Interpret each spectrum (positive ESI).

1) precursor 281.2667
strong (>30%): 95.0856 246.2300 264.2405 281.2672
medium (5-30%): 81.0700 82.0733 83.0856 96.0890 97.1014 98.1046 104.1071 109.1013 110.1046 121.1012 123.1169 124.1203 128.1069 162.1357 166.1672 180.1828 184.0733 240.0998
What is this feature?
Ion formula C18H34NO+; adduct and structure open. The selected precursor is its M+1 isotope peak.

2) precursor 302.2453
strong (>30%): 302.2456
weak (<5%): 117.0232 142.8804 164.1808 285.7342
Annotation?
Ion formula C18H33NNaO+; adduct and structure open. Another ion of the same compound would help confirm this.

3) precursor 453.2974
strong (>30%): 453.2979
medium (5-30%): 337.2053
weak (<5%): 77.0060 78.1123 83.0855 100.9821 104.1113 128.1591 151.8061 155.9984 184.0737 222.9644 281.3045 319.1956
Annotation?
Ion formula C27H42NaO4+; adduct and structure open. Another ion of the same compound would help confirm this.
